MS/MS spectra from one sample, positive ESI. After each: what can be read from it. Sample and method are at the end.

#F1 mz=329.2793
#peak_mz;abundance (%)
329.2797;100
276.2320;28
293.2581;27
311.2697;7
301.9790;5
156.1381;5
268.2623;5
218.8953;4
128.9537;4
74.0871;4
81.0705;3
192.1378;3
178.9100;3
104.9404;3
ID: The ion is C18H37N2O3+. tR 425 s. Energy setting: 35.

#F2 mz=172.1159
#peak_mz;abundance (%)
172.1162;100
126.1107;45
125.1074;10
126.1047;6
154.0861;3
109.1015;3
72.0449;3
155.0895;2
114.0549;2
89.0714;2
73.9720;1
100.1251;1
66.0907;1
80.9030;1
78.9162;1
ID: The ion is C8H15N2O2+. What was isolated is the M+1 isotope of that ion. tR 438 s. Energy setting: 35.

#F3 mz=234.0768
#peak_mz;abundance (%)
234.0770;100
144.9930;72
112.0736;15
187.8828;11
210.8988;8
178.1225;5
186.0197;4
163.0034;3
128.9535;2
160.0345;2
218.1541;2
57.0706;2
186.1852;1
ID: [M+Na]+ of C7H17NO4S; best candidate, uncertain: C[N+](C)(CCO)CCCS(=O)(=O)[O-]. tR 426 s. Energy setting: 35.
Assigned peaks: 112.0736 C4H11NNaO+; 144.9930 C3H6NaO3S+ loss of C4H11NO; 163.0034 C3H8NaO4S+ loss of C4H9N; 234.0770 precursor
Structure candidates for C7H17NO4S [M+Na]+, most likely first: 0.54 C[N+](C)(CCO)CCCS(=O)(=O)[O-]; 0.46 something else

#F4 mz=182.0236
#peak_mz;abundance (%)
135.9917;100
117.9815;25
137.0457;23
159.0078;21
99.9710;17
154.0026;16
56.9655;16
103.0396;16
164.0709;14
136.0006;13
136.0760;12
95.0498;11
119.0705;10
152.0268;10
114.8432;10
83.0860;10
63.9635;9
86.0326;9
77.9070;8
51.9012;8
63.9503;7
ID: Probably not a sample metabolite as such: calcium adduct ion, CaC5H8N3O2+. The spectrum may be mixed. tR 443 s. Energy setting: 35.

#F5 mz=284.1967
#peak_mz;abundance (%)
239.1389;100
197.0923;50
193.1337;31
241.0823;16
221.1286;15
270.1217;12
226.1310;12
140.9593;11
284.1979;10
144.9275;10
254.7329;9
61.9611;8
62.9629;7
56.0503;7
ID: Tentative composition C14H26N3O3+. This scan alone may not settle the call. tR 433 s. Energy setting: 35.
Assigned peaks: 56.0503 C3H6N+; 193.1337 C11H17N2O+ loss of C3H9NO2; 197.0923 C9H13N2O3+ loss of C5H13N; 221.1286 C12H17N2O2+ loss of C2H9NO; 226.1310 C11H18N2O3+•; 239.1389 C12H19N2O3+ loss of C2H7N; 284.1979 precursor

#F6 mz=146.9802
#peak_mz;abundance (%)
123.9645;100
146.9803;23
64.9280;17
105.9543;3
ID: Probably not a sample metabolite as such: magnesium adduct ion, MgC2H4N2O2Cl+. tR 431 s. Energy setting: 35.

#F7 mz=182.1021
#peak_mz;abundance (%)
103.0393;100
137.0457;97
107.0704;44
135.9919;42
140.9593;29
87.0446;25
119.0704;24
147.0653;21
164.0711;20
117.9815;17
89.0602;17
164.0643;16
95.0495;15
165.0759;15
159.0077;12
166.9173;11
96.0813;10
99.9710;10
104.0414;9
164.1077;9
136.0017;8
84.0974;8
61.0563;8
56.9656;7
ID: Tentative composition C6H16NO5+. This scan alone may not settle the call. The spectrum may be mixed. tR 417 s. Energy setting: 35.
Assigned peaks: 87.0446 C4H7O2+ loss of C2H9NO3; 89.0602 C4H9O2+ loss of C2H7NO3; 103.0393 C4H7O3+ loss of C2H9NO2; 107.0704 C4H11O3+ loss of C2H5NO2; 119.0704 C5H11O3+ loss of CH5NO2; 137.0457 C4H9O5+ loss of C2H7N; 147.0653 C6H11O4+ loss of H2O + NH3; 165.0759 C6H13O5+ loss of NH3

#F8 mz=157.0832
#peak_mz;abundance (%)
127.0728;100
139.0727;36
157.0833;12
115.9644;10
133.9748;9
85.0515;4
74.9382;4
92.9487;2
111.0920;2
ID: [M+H]+ of C4H8N6O; best candidate, uncertain: [(4,6-diamino-1,3,5-triazin-2-yl)amino]methanol, Nc1nc(N)nc(NCO)n1. tR 430 s. Energy setting: 35.
Structure candidates for C4H8N6O [M+H]+, most likely first: 0.64 [(4,6-diamino-1,3,5-triazin-2-yl)amino]methanol, Nc1nc(N)nc(NCO)n1; 0.36 something else

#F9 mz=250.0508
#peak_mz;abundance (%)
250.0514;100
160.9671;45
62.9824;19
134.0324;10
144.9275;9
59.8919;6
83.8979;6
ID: Likely inorganic or metal-containing ion. tR 420 s. Energy setting: 35.

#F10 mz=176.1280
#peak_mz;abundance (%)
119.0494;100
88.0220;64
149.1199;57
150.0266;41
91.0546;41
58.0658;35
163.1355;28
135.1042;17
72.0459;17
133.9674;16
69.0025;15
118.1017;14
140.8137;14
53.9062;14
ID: Tentative composition C8H18NO3+. Some main peaks are unassigned, so the spectrum may be mixed. The spectrum may be mixed. tR 444 s. Energy setting: 35.

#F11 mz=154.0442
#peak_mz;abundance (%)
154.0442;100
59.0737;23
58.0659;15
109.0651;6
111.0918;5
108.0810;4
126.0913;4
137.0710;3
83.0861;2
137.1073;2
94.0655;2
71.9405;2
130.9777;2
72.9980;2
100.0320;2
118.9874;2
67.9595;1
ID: Fragments with one fitting formula: 109.0651 C7H9O+, 94.0655 C6H8N+. tR 424 s. Energy setting: 35.

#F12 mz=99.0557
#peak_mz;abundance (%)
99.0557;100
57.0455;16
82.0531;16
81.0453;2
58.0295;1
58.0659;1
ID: Tentative composition C4H7N2O+. tR 421 s. Energy setting: 35.
Assigned peaks: 57.0455 C2H5N2+ loss of C2H2O; 58.0295 C2H4NO+ loss of C2H3N; 81.0453 C4H5N2+ loss of H2O; 99.0557 precursor

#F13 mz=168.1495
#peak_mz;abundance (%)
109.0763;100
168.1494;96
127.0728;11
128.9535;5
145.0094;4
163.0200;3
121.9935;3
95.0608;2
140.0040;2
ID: Likely formula C9H17N3 ([M+H]+, ion C9H18N3+). tR 434 s. Energy setting: 35.
Assigned peaks: 109.0763 C6H9N2+ loss of C3H9N; 168.1494 precursor
Structure candidates for C9H17N3 [M+H]+, most likely first: 0.07 N-[2-(1H-imidazol-5-yl)ethyl]-N-methylpropan-2-amine, CC(C)N(C)CCc1cnc[nH]1; 0.06 N-[2-(1H-imidazol-5-yl)ethyl]-N-methylpropan-1-amine, CCCN(C)CCc1cnc[nH]1; 0.87 something else

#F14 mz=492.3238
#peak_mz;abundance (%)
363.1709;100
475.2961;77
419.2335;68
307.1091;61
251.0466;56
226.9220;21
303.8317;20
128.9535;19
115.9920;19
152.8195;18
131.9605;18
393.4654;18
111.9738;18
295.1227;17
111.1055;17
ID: Tentative composition C28H47NO4P+. This scan alone may not settle the call. tR 441 s. Energy setting: 35.

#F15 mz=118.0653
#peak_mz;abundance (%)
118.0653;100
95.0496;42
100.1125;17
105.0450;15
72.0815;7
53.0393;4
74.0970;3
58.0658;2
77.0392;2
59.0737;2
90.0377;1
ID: The ion is C8H8N+. tR 419 s. Energy setting: 35.

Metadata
Mass spectrometer: Q Exactive
Method: HILIC positive mode DDA
Dose: 90 nM
Setting: Puget Sound seawater, 8 m depth, summer
Latitude and longitude as deposited: 48.15 N, 123.01 W
Time: 6 hours
Treatment: 13C7,15N-labelled homarine
Material: marine particulate matter on filter
Project: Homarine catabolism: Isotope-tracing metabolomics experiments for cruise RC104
